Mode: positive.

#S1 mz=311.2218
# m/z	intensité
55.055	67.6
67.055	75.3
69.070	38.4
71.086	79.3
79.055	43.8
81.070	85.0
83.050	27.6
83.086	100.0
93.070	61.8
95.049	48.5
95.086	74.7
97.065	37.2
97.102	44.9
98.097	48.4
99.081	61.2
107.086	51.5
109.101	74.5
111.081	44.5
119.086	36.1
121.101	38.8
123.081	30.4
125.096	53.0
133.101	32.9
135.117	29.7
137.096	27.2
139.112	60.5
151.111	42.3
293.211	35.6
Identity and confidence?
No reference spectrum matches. Formula: undetermined. By mass alone: 119.086 C9H11+, 111.081 C7H11O+, 109.101 C8H13+, 107.086 C8H11+, 99.081 C6H11O+, 98.097 C6H12N+, 97.102 C7H13+, 97.065 C6H9O+, 95.086 C7H11+, 95.049 C6H7O+, 93.070 C7H9+, 83.086 C6H11+, 83.050 C5H7O+, 81.070 C6H9+, 79.055 C6H7+, 71.086 C5H11+, 69.070 C5H9+, 67.055 C5H7+, 55.055 C4H7+. Observed at 234 s.

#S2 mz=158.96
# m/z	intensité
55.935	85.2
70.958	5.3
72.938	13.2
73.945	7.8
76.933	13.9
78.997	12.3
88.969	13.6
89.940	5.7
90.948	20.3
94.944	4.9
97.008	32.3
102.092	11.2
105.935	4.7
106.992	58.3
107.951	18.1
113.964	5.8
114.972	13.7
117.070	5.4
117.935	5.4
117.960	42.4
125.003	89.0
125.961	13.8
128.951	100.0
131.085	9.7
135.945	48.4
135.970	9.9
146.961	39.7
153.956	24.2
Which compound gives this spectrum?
Likely inorganic or metal-containing ion. Observed at 243 s.

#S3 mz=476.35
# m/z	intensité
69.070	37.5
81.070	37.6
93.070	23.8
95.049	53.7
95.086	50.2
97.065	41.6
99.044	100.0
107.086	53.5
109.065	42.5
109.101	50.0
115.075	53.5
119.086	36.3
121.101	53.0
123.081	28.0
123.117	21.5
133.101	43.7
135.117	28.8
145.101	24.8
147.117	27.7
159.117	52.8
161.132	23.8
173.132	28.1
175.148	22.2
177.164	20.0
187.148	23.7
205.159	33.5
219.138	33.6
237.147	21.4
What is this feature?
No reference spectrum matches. Formula: undetermined. By mass alone: 173.132 C13H17+, 161.132 C12H17+, 119.086 C9H11+, 109.101 C8H13+, 107.086 C8H11+, 99.044 C5H7O2+, 97.065 C6H9O+, 95.086 C7H11+, 95.049 C6H7O+, 93.070 C7H9+, 81.070 C6H9+, 69.070 C5H9+. Observed at 236 s.

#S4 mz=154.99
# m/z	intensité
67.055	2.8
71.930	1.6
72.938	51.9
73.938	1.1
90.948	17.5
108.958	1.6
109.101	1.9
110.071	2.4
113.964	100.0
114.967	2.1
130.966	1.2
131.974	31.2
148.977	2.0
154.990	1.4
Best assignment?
Likely inorganic or metal-containing ion. Observed at 239 s.

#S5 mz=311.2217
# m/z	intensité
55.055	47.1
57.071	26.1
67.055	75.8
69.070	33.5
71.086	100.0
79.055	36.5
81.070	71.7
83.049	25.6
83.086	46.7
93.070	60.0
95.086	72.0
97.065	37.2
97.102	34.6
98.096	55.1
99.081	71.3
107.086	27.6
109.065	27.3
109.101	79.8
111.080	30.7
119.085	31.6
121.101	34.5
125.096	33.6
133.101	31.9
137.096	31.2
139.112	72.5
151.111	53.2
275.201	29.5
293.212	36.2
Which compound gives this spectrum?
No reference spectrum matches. Formula: undetermined. By mass alone: 119.085 C9H11+, 109.101 C8H13+, 107.086 C8H11+, 99.081 C6H11O+, 98.096 C6H12N+, 97.102 C7H13+, 95.086 C7H11+, 93.070 C7H9+, 83.086 C6H11+, 81.070 C6H9+, 79.055 C6H7+, 71.086 C5H11+, 69.070 C5H9+, 67.055 C5H7+, 57.071 C4H9+, 55.055 C4H7+. Observed at 238 s.

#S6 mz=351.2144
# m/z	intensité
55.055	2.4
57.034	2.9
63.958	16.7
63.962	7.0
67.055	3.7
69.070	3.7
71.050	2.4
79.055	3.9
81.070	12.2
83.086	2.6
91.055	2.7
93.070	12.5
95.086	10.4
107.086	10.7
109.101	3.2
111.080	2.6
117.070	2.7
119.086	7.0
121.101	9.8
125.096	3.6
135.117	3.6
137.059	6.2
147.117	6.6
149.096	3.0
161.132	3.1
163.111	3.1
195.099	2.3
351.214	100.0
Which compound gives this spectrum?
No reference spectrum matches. Formula: undetermined. By mass alone: 161.132 C12H17+, 119.086 C9H11+, 117.070 C9H9+, 109.101 C8H13+, 107.086 C8H11+, 95.086 C7H11+, 93.070 C7H9+, 91.055 C7H7+, 83.086 C6H11+, 81.070 C6H9+, 79.055 C6H7+, 71.050 C4H7O+, 69.070 C5H9+, 67.055 C5H7+, 57.034 C3H5O+, 55.055 C4H7+. Often a marker: 91.055 (benzyl or tropylium); isomers are possible. Observed at 232 s.

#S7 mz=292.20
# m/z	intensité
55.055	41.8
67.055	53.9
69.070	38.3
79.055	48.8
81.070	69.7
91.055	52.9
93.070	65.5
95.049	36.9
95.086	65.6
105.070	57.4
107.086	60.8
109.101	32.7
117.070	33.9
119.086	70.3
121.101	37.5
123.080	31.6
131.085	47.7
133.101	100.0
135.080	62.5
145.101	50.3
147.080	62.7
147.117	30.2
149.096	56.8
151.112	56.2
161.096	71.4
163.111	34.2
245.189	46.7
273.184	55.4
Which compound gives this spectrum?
Tentative composition C18H27O3+. What was isolated is the M+1 isotope of that ion. Observed at 232 s.

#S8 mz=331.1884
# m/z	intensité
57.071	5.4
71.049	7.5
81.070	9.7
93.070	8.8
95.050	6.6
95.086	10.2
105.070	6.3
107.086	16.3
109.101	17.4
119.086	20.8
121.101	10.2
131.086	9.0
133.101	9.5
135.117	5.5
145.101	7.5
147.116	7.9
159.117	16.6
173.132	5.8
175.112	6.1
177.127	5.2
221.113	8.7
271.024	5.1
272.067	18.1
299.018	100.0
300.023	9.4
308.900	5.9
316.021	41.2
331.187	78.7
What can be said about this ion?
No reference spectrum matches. Formula: undetermined. By mass alone: 173.132 C13H17+, 131.086 C10H11+, 119.086 C9H11+, 109.101 C8H13+, 107.086 C8H11+, 105.070 C8H9+, 95.086 C7H11+, 95.050 C6H7O+, 93.070 C7H9+, 81.070 C6H9+, 71.049 C4H7O+, 57.071 C4H9+. Observed at 235 s.

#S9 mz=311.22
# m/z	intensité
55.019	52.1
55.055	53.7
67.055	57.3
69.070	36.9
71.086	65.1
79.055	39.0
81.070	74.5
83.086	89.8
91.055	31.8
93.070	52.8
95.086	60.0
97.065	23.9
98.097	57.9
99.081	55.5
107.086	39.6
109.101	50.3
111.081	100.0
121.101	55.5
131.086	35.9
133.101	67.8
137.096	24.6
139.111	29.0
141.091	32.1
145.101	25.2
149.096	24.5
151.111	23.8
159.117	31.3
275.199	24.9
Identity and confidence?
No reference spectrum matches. Formula: undetermined. By mass alone: 109.101 C8H13+, 107.086 C8H11+, 99.081 C6H11O+, 98.097 C6H12N+, 95.086 C7H11+, 93.070 C7H9+, 91.055 C7H7+, 83.086 C6H11+, 81.070 C6H9+, 79.055 C6H7+, 71.086 C5H11+, 69.070 C5H9+, 67.055 C5H7+, 55.055 C4H7+, 55.019 C3H3O+. Often a marker: 91.055 (benzyl or tropylium); isomers are possible. Observed at 242 s.

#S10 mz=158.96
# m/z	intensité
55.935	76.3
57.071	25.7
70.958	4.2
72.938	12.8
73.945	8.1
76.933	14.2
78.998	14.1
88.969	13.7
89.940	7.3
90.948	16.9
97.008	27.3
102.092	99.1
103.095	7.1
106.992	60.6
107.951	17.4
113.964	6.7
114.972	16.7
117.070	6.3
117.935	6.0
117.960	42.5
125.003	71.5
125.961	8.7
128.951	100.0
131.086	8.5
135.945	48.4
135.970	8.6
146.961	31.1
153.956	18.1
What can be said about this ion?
Likely inorganic or metal-containing ion. Observed at 235 s.

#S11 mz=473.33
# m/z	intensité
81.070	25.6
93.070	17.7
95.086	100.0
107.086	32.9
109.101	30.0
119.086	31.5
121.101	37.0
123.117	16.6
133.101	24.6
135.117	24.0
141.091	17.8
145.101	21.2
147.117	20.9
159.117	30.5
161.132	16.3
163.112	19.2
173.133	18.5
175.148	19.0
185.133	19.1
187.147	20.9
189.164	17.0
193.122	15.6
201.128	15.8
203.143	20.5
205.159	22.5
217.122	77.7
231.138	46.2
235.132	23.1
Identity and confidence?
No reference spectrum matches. Formula: undetermined. By mass alone: 173.133 C13H17+, 161.132 C12H17+, 119.086 C9H11+, 109.101 C8H13+, 107.086 C8H11+, 95.086 C7H11+, 93.070 C7H9+, 81.070 C6H9+. Observed at 236 s.

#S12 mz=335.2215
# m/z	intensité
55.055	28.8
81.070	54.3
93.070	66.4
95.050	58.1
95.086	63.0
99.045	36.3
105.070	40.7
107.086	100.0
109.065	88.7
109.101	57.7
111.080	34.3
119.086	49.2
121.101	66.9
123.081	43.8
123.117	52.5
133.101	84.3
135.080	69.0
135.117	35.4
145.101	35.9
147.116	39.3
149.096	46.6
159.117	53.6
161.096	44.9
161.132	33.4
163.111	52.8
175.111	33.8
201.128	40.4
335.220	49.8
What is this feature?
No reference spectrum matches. Formula: undetermined. By mass alone: 161.132 C12H17+, 119.086 C9H11+, 109.101 C8H13+, 107.086 C8H11+, 105.070 C8H9+, 99.045 C5H7O2+, 95.086 C7H11+, 95.050 C6H7O+, 93.070 C7H9+, 81.070 C6H9+, 55.055 C4H7+. Observed at 238 s.

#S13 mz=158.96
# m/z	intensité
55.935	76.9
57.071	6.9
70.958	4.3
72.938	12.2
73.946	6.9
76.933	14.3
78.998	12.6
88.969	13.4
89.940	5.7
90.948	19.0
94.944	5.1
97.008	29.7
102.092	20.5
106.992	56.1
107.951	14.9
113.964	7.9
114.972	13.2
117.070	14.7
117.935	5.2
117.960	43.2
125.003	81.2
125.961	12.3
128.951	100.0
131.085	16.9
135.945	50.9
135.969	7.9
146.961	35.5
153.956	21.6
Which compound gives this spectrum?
Likely inorganic or metal-containing ion. Observed at 239 s.

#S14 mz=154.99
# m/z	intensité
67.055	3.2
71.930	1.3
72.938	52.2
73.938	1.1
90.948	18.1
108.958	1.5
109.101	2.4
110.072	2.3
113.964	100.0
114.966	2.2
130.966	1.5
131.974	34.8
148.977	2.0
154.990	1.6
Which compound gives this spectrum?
Likely inorganic or metal-containing ion. Observed at 243 s.

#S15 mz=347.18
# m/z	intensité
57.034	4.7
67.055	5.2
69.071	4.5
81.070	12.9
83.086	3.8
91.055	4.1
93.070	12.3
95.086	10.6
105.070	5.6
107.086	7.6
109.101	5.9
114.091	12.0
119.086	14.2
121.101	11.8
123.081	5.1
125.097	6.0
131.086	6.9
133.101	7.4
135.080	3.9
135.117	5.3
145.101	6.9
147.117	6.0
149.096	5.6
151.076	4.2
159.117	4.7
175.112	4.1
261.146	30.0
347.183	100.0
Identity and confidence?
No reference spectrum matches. Formula: undetermined. By mass alone: 131.086 C10H11+, 125.097 C8H13O+, 123.081 C8H11O+, 119.086 C9H11+, 109.101 C8H13+, 107.086 C8H11+, 105.070 C8H9+, 95.086 C7H11+, 93.070 C7H9+, 91.055 C7H7+, 83.086 C6H11+, 81.070 C6H9+, 69.071 C5H9+, 67.055 C5H7+, 57.034 C3H5O+. Observed at 242 s.

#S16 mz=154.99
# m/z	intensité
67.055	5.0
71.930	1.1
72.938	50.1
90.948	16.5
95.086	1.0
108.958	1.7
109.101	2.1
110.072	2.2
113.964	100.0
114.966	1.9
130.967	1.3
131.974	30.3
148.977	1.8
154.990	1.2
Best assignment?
Likely inorganic or metal-containing ion. Observed at 236 s.

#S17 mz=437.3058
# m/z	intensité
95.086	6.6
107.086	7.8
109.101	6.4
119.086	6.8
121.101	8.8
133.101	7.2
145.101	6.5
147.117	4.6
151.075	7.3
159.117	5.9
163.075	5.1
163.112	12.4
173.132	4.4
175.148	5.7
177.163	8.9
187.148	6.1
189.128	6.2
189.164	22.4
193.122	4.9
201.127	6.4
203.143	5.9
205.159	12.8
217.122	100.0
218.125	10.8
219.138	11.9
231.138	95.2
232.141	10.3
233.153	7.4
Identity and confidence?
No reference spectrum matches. Formula: undetermined. By mass alone: 119.086 C9H11+, 109.101 C8H13+, 107.086 C8H11+, 95.086 C7H11+. Observed at 237 s.

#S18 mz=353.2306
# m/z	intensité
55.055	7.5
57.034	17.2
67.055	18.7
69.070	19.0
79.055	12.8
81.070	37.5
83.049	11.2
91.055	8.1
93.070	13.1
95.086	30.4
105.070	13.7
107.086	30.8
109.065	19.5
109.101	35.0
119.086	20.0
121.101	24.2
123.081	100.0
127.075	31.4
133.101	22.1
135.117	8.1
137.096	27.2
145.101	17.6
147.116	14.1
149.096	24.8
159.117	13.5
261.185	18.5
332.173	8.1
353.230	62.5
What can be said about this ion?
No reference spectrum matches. Formula: undetermined. By mass alone: 119.086 C9H11+, 109.101 C8H13+, 107.086 C8H11+, 105.070 C8H9+, 95.086 C7H11+, 93.070 C7H9+, 91.055 C7H7+, 83.049 C5H7O+, 81.070 C6H9+, 79.055 C6H7+, 69.070 C5H9+, 67.055 C5H7+, 57.034 C3H5O+, 55.055 C4H7+. Observed at 243 s.

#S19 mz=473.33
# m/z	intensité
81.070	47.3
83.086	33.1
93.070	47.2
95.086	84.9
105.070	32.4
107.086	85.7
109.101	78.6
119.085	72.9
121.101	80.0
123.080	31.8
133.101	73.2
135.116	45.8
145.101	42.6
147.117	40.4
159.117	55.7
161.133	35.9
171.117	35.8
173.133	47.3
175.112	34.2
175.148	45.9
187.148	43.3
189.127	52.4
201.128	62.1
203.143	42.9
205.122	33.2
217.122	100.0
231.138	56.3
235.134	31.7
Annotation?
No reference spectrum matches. Formula: undetermined. By mass alone: 173.133 C13H17+, 171.117 C13H15+, 161.133 C12H17+, 119.085 C9H11+, 109.101 C8H13+, 107.086 C8H11+, 105.070 C8H9+, 95.086 C7H11+, 93.070 C7H9+, 83.086 C6H11+, 81.070 C6H9+. Observed at 240 s.

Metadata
Species: Euphorbiaceae
Instrument: Q-Exactive Plus
Preparation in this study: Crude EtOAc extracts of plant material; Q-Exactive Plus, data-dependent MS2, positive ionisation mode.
Setting: New Caledonia
Method: Q-Exactive Plus, ddMS2, positive mode
Extract: ethyl acetate
Material: plant crude extract
Title: New Caledonian Euphorbiaceae part1
Keywords: euphorbiaceae, new-caledonia
MassIVE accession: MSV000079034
